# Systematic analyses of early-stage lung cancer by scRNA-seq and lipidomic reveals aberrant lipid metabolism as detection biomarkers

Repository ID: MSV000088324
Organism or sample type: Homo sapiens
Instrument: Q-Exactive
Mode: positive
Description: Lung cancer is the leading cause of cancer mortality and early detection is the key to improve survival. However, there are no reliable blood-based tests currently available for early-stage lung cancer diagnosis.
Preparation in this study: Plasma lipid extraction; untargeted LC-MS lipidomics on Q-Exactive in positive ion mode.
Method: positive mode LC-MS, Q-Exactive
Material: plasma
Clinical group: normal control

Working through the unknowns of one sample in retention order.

MsmsSpectrum(spectrumId="F1", parentMz=1029.6251, z="1+", rtSeconds=229, msms={86.0972: (20, "C5H12N+"), 104.1077: (100, "C5H14NO+"), 184.0737: 16, 453.3888: 3, 475.2238: 13, 496.3407: 3, 497.3432: 5, 534.2972: 83, 535.3030: 5, 834.1808: 3, 1029.6217: 19})
-> Tentative composition C48H100KN2O14P2+. Another ion of the same compound would help confirm this.

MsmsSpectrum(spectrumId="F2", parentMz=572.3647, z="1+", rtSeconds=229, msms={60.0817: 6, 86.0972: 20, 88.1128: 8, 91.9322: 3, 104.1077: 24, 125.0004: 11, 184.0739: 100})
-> Tentative composition C30H53NO7P+. What was isolated is the M+2 isotope of that ion.

MsmsSpectrum(spectrumId="F3", parentMz=627.4717, z="1+", rtSeconds=230, msms={60.0815: (5, "C3H10N+"), 86.0972: (21, "C5H12N+"), 91.9305: 13, 104.1076: (86, "C5H14NO+"), 124.9999: 5, 132.9054: 5, 184.0739: 100, 185.0777: 3, 478.3313: 4, 496.3414: (76, "C24H51NO7P+"), 497.3455: 13})
-> C31H68N2O8P+; most likely C31H64NO8P as [M+NH4]+. No structure assigned. Likely class: Glycerophospholipids.
Possible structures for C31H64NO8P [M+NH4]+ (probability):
  CCCCCCCCCCCCCCCC(=O)OCC(COP(=O)([O-])OCC[N+](C)(C)C)OC(O)CCCCCC (in silico) (0.07)
  CCCCCCCCCCCCCCCC(=O)OCC(COP(=O)([O-])OCC[N+](C)(C)C)OCCCCCCCO (in silico) (0.06)
  something else (0.87)

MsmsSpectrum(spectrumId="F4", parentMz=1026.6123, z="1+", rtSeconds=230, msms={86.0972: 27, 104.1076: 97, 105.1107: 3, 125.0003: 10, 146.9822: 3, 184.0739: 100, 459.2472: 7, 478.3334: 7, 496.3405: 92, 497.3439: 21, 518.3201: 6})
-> By mass alone: 104.1076 C5H14NO+, 86.0972 C5H12N+.

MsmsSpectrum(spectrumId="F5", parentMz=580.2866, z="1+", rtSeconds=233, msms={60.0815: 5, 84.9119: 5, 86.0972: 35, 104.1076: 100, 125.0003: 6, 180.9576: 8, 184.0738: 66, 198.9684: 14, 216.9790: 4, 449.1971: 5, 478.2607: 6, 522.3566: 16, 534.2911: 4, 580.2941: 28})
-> By mass alone: 104.1076 C5H14NO+, 86.0972 C5H12N+, 60.0815 C3H10N+.

MsmsSpectrum(spectrumId="F6", parentMz=424.3609, z="1+", rtSeconds=234, msms={59.0612: 7, 85.0292: (12, "C4H5O2+"), 88.1128: 100, 89.0605: 70, 89.1159: 6, 133.0862: 31, 177.1129: 5, 239.1493: (69, "C10H23O6+"), 240.1524: 6})
-> Tentative composition C22H50NO6+. Likely class: Organooxygen compounds.

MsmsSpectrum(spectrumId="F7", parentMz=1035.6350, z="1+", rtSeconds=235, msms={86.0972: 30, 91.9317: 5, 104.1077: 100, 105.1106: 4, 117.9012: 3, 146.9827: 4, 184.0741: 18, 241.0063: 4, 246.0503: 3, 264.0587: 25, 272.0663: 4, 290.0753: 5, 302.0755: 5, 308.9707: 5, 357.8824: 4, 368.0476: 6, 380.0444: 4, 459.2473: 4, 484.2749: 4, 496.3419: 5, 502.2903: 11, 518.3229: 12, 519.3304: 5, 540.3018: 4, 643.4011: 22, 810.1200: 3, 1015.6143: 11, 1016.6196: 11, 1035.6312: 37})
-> By mass alone: 104.1077 C5H14NO+, 86.0972 C5H12N+.

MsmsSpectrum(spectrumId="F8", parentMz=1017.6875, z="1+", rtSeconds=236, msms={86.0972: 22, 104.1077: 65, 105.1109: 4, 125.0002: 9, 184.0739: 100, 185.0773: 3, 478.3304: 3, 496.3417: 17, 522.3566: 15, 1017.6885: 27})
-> By mass alone: 104.1077 C5H14NO+, 86.0972 C5H12N+.

MsmsSpectrum(spectrumId="F9", parentMz=1039.6670, z="1+", rtSeconds=236, msms={86.0972: (20, "C5H12N+"), 104.1076: (100, "C5H14NO+"), 146.9821: 22, 184.0737: 7, 313.2731: (4, "C19H37O3+"), 339.2906: (5, "C21H39O3+"), 459.2492: 30, 460.2521: 5, 485.2644: 21, 486.2659: 4, 496.3426: 3, 518.3241: 28, 519.3258: 6, 544.3391: 24, 545.3382: 5, 1039.6716: (32, "C52H101N2O14P2+ (precursor)")})
-> Tentatively the lipid LPC 18:2 (C26H50NO7P, [2M+H]+). Another ion of the same compound would help confirm this.

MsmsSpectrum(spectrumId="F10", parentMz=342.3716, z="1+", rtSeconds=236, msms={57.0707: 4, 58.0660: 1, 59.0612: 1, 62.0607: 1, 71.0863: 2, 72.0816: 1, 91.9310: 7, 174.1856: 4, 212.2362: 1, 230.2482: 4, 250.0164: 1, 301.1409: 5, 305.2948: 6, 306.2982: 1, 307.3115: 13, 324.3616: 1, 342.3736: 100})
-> By mass alone: 174.1856 C10H24NO+, 72.0816 C4H10N+, 71.0863 C5H11+, 62.0607 C2H8NO+, 59.0612 C2H7N2+, 57.0707 C4H9+.

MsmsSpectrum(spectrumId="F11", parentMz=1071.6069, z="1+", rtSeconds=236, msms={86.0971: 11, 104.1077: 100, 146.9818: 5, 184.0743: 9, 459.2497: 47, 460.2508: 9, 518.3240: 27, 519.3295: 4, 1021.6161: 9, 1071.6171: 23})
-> By mass alone: 104.1077 C5H14NO+, 86.0971 C5H12N+.

MsmsSpectrum(spectrumId="F12", parentMz=580.4091, z="1+", rtSeconds=237, msms={60.0817: (7, "C3H10N+"), 86.0972: (25, "C5H12N+"), 104.1077: (83, "C5H14NO+"), 125.0003: (8, "C2H6O4P+"), 184.0739: 100, 185.0776: 4, 504.3460: (6, "C26H51NO6P+ (loss of C2H8N2O)"), 522.3571: (61, "C26H53NO7P+ (loss of C2H6N2)"), 523.3608: 13})
-> Tentative composition C28H59N3O7P+.

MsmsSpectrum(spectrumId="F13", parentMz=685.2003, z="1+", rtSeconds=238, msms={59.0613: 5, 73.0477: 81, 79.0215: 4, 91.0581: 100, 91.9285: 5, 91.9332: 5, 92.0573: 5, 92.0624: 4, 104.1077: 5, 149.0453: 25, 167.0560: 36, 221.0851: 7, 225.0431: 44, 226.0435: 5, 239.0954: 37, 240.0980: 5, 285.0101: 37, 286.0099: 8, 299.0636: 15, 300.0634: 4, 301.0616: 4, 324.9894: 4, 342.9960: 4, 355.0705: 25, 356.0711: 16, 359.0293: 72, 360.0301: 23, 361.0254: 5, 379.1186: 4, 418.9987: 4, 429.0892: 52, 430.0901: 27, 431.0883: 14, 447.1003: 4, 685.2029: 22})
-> Reads as siloxane background ion.

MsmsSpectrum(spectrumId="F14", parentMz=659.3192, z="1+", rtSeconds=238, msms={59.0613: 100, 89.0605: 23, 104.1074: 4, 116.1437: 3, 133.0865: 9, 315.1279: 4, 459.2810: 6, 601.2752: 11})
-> By mass alone: 89.0605 C4H9O2+, 59.0613 C2H7N2+.

MsmsSpectrum(spectrumId="F15", parentMz=438.3767, z="1+", rtSeconds=239, msms={57.0709: (23, "C4H9+"), 59.0613: 11, 60.0817: 3, 69.0705: (4, "C5H9+"), 71.0864: (43, "C5H11+"), 85.1019: (27, "C6H13+"), 89.0605: 84, 91.9320: 14, 102.1285: 100, 103.1314: 3, 133.0865: 42, 177.1132: 4, 239.1501: (41, "C10H23O6+"), 353.3783: 3, 356.0460: 4, 361.4171: 3, 421.3527: (75, "C23H49O6+ (loss of NH3)"), 422.3575: 12})
-> Tentative composition C23H52NO6+.

MsmsSpectrum(spectrumId="F16", parentMz=360.2300, z="1+", rtSeconds=239, msms={57.0710: (16, "C4H9+"), 71.0864: (45, "C5H11+"), 85.1021: (30, "C6H13+"), 89.0604: 37, 91.9297: 21, 155.0265: (36, "C8H8ClO+"), 217.0632: (100, "C10H14ClO3+"), 218.0659: 4})
-> C19H35ClNO3+; most likely C19H31ClO3 as [M+NH4]+. No structure assigned.
